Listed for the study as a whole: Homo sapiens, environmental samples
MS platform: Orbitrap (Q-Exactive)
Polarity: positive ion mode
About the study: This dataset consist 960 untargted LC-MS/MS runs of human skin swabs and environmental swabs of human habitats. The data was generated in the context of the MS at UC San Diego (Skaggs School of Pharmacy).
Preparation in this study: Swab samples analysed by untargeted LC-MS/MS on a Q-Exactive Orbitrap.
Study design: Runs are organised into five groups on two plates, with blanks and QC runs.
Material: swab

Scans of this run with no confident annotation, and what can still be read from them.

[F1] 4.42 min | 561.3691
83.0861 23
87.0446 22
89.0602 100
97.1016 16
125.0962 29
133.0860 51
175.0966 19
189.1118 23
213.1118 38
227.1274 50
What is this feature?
By mass alone: 125.0962 C8H13O+, 97.1016 C7H13+, 89.0602 C4H9O2+, 87.0446 C4H7O2+, 83.0861 C6H11+.

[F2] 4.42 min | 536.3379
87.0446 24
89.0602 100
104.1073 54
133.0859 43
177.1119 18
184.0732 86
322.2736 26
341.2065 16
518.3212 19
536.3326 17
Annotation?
By mass alone: 104.1073 C5H14NO+, 89.0602 C4H9O2+, 87.0446 C4H7O2+.

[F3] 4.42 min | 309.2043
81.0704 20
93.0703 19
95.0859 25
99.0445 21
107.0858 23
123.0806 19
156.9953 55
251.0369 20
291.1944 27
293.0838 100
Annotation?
Composition C18H29O4+; not identified further.
Assigned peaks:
  81.0704 C6H9+
  93.0703 C7H9+
  95.0859 C7H11+
  99.0445 C5H7O2+
  107.0858 C8H11+
  123.0806 C8H11O+ (loss of C10H18O3)
  291.1944 C18H27O3+ (loss of H2O)
